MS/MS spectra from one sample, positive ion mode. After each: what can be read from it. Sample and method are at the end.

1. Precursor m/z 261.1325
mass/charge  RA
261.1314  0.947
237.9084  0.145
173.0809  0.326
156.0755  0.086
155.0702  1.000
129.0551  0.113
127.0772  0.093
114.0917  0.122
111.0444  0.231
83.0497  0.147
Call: Likely magnesium adduct ion: MgC12H19N3O2+. Confidence 0.65. It comes off at 59 s.

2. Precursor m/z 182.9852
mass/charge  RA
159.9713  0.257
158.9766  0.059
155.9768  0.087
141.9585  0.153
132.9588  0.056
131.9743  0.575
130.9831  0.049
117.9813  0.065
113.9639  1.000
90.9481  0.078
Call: Reads as inorganic or metal-containing ion. Confidence 0.80. It comes off at 60 s.

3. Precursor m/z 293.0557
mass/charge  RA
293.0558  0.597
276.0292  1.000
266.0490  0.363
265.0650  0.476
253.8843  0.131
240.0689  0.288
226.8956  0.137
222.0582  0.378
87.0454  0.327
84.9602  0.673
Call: Likely iron adduct ion: FeC10H18N2O3Na+. Confidence 0.80. It comes off at 60 s.

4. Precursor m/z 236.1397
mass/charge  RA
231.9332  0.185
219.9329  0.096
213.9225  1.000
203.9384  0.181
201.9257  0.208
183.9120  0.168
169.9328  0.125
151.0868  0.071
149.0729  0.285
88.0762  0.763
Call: Best ion formula, uncertain: C12H18N3O2+. This spectrum alone may not be enough to confirm it. Much of the strong signal is not assigned to this ion. It comes off at 61 s.

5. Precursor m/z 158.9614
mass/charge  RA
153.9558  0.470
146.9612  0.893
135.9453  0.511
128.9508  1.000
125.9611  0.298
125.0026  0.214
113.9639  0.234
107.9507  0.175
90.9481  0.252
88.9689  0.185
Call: Reads as inorganic or metal-containing ion. Confidence 0.80. It comes off at 61 s.

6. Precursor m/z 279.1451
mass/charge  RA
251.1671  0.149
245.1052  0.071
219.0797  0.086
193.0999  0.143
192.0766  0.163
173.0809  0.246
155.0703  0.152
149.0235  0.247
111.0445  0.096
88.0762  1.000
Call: Ion C13H19N4O3+, likely [M+H]+ of C13H18N4O3; structure open. Confidence 0.85. It comes off at 61 s.
Peaks: m/z 88.0762 C4H10NO+; m/z 111.0445 C6H7O2+; m/z 149.0235 C8H5O3+; m/z 192.0766 C9H10N3O2+ (C4H9NO lost); m/z 245.1052 C12H13N4O2+ (CH6O lost)

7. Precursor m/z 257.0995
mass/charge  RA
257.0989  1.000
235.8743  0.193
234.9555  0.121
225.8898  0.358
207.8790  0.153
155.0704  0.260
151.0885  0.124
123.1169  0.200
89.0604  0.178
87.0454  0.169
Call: The ion is C10H18NaO6+. Another ion of the same compound would help confirm this. It comes off at 62 s.

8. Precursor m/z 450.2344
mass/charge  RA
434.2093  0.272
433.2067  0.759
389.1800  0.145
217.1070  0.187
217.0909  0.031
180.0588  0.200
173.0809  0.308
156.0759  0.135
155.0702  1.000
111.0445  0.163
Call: Likely 1,4,7,14,17,20-hexaoxacyclohexacosane-8,13,21,26-tetrone, O=C1CCCCC(=O)OCCOCCOC(=O)CCCCC(=O)OCCOCCO1 (C20H32O10, [M+NH4]+). Confidence 0.73. It comes off at 62 s.
Structure candidates for C20H32O10 [M+NH4]+, most likely first: 1,4,7,14,17,20-hexaoxacyclohexacosane-8,13,21,26-tetrone, O=C1CCCCC(=O)OCCOCCOC(=O)CCCCC(=O)OCCOCCO1 73%; not listed 27%
Peaks: m/z 111.0445 C6H7O2+; m/z 173.0809 C8H13O4+; m/z 217.1070 C10H17O5+; m/z 389.1800 C18H29O9+ (C2H7NO lost); m/z 433.2067 C20H33O10+ (NH3 lost)

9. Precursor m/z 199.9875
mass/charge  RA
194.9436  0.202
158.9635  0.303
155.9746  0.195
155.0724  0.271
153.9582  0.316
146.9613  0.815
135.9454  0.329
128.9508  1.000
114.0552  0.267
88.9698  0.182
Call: Reads as inorganic or metal-containing ion. Confidence 0.80. It comes off at 62 s.

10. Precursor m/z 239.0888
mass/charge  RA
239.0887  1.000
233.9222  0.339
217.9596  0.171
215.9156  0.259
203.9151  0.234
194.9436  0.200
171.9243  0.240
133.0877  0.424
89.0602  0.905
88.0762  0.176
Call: The ion is C10H16NaO5+. Another ion of the same compound would help confirm this. Much of the strong signal is not assigned to this ion. It comes off at 63 s.

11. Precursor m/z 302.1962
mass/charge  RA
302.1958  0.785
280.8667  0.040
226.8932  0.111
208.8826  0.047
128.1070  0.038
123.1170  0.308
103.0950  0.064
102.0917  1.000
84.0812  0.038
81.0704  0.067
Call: Tentatively CC1(C)CC(OC(=O)CCC(=O)O)CC(C)(C)N1CCO (C15H27NO5, [M+H]+). Confidence 0.65. It comes off at 64 s.
Structure candidates for C15H27NO5 [M+H]+, most likely first: CC1(C)CC(OC(=O)CCC(=O)O)CC(C)(C)N1CCO 65%; CC1(C)CC(O)CC(C)(C)N1CCOC(=O)CCC(=O)O 5%; CCON1C(C)(C)CC(OC(=O)CCC(=O)O)CC1(C)C 4%; CC(O)N1C(C)(C)CC(OC(=O)CCC(=O)O)CC1(C)C 3%; not listed 23%
Peaks: m/z 81.0704 C6H9+; m/z 102.0917 C5H12NO+; m/z 123.1170 C9H15+; m/z 302.1958 C15H28NO5+ precursor

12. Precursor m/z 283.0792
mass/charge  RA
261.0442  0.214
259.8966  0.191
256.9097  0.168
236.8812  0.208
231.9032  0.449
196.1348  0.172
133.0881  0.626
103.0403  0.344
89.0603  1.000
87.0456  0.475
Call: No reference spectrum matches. No confident formula. Low-mass fragments fit 89.0603 C4H9O2+. It comes off at 64 s.

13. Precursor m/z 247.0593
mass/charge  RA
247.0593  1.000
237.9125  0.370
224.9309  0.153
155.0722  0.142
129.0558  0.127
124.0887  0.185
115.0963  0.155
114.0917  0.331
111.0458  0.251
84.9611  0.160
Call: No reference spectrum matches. No confident formula. Low-mass fragments fit 129.0558 C6H9O3+, 114.0917 C6H12NO+. It comes off at 64 s.

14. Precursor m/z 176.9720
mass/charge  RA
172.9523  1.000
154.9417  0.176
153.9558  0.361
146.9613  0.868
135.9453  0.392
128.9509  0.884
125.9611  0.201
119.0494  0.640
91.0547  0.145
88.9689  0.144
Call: Likely iron adduct ion: FeC3H7NO4+. Confidence 0.94. It comes off at 65 s.

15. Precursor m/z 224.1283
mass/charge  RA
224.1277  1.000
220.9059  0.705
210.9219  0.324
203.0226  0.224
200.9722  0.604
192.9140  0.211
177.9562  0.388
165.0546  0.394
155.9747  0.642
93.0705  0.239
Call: Best ion formula, uncertain: C12H18NO3+. This scan alone may not settle the call. Much of the strong signal is not assigned to this ion. It comes off at 65 s.

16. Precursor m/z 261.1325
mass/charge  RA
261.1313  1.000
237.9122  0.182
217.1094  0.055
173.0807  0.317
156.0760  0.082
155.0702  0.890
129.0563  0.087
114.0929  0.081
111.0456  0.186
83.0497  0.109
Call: Likely magnesium adduct ion: MgC12H19N3O2+. Confidence 0.65. It comes off at 65 s.

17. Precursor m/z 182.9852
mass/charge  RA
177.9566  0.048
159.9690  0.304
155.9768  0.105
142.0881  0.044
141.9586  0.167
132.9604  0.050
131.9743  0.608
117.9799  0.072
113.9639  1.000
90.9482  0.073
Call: Reads as inorganic or metal-containing ion. Confidence 0.80. It comes off at 66 s.

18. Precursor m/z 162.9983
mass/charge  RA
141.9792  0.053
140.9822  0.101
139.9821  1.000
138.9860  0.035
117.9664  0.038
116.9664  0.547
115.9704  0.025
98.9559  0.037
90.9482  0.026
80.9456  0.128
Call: Reads as inorganic or metal-containing ion. Confidence 0.80. It comes off at 66 s.

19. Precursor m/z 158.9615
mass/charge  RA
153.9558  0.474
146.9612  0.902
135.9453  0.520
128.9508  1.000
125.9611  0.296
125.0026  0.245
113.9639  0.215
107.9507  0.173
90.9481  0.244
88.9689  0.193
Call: Reads as inorganic or metal-containing ion. Confidence 0.80. It comes off at 67 s.

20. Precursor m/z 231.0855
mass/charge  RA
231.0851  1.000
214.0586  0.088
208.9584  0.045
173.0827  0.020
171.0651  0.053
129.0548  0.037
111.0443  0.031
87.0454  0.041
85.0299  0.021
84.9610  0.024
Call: Ion C9H12N4NaO2+, likely [M+Na]+ of C9H12N4O2; structure open. This scan alone may not settle the call. Confidence 0.82. It comes off at 67 s.
Peaks: m/z 111.0443 C6H7O2+; m/z 129.0548 C7H8NNa+•; m/z 171.0651 C7H8N4Na+ (C2H4O2 lost); m/z 173.0827 C9H9N4+ (H3NaO2 lost); m/z 214.0586 C9H9N3NaO2+ (NH3 lost); m/z 231.0851 C9H12N4NaO2+ precursor

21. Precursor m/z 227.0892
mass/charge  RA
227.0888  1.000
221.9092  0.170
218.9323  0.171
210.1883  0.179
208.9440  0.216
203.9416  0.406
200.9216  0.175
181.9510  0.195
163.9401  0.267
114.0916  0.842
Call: Reads as inorganic or metal-containing ion. This scan alone may not settle the call. Confidence 0.78. It comes off at 68 s.

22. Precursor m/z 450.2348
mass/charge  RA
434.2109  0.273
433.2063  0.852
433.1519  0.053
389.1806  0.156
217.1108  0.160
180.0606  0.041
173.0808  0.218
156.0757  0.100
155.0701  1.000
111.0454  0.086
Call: Likely 1,4,7,14,17,20-hexaoxacyclohexacosane-8,13,21,26-tetrone, O=C1CCCCC(=O)OCCOCCOC(=O)CCCCC(=O)OCCOCCO1 (C20H32O10, [M+NH4]+). Confidence 0.73. It comes off at 69 s.
Structure candidates for C20H32O10 [M+NH4]+, most likely first: 1,4,7,14,17,20-hexaoxacyclohexacosane-8,13,21,26-tetrone, O=C1CCCCC(=O)OCCOCCOC(=O)CCCCC(=O)OCCOCCO1 73%; not listed 27%
Peaks: m/z 173.0808 C8H13O4+; m/z 217.1108 C13H15NO2+•; m/z 389.1806 C18H29O9+ (C2H7NO lost); m/z 433.2063 C20H33O10+ (NH3 lost)

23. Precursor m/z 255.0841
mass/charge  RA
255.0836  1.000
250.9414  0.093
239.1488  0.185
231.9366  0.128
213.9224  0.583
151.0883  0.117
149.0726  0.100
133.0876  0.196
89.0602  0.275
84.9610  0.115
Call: Best ion formula, uncertain: C10H16NaO6+. Much of the strong signal is not assigned to this ion. It comes off at 69 s.

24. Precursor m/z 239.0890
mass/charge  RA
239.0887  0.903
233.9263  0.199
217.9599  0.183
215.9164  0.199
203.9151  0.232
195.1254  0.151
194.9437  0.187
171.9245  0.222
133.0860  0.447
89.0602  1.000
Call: The ion is C10H16NaO5+. Another ion of the same compound would help confirm this. It comes off at 69 s.

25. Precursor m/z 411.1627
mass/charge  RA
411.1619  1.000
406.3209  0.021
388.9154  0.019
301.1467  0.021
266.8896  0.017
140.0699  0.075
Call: Best ion formula, uncertain: C22H21F2N4O2+. Confidence 0.51. It comes off at 69 s.
Structure candidates for C22H20F2N4O2 [M+H]+, most likely first: CC(=O)NCC1(C(=O)Nc2cc3c(C=Cc4ccc(F)cc4)n[nH]c3cc2F)CC1 15%; not listed 85%

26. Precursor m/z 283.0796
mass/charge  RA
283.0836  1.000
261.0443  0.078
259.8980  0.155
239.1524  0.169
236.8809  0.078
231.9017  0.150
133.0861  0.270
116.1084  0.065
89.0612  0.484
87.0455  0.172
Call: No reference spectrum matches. No confident formula. It comes off at 70 s.

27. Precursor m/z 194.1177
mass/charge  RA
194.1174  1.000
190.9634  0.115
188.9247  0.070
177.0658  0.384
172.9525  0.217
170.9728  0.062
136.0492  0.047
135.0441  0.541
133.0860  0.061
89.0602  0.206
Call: The ion is C11H16NO2+. It comes off at 71 s.

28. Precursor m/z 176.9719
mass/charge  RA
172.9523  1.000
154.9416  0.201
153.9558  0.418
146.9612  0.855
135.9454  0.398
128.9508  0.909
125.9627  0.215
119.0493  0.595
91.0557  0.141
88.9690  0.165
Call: Likely iron adduct ion: FeC3H7NO4+. Confidence 0.94. It comes off at 71 s.

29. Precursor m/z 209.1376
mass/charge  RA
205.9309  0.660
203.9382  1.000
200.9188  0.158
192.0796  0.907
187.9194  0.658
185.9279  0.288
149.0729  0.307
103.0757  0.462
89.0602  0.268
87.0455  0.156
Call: Ion C9H21O5+, likely [M+H]+ of C9H20O5; structure open. Much of the strong signal is not assigned to this ion. It comes off at 71 s.

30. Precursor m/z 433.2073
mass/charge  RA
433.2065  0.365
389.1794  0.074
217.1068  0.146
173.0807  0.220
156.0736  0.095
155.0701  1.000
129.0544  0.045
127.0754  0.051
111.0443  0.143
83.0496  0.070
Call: Tentatively 1,4,7,14,17,20-hexaoxacyclohexacosane-8,13,21,26-tetrone, O=C1CCCCC(=O)OCCOCCOC(=O)CCCCC(=O)OCCOCCO1 (C20H32O10, [M+H]+). Confidence 0.67. It comes off at 71 s.
Structure candidates for C20H32O10 [M+H]+, most likely first: 1,4,7,14,17,20-hexaoxacyclohexacosane-8,13,21,26-tetrone, O=C1CCCCC(=O)OCCOCCOC(=O)CCCCC(=O)OCCOCCO1 67%; not listed 33%
Peaks: m/z 83.0496 C5H7O+; m/z 111.0443 C6H7O2+; m/z 127.0754 C7H11O2+; m/z 129.0544 C6H9O3+; m/z 173.0807 C8H13O4+; m/z 217.1068 C10H17O5+; m/z 389.1794 C18H29O9+ (C2H4O lost); m/z 433.2065 C20H33O10+ precursor

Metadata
Organism or sample type: Homo sapiens
Instrument: Q Exactive
Preparation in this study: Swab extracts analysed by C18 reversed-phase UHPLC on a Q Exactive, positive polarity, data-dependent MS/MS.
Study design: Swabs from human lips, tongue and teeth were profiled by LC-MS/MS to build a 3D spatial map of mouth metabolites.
Material: mouth swab
Method: C18 RP-UHPLC, Q Exactive, positive mode
Study: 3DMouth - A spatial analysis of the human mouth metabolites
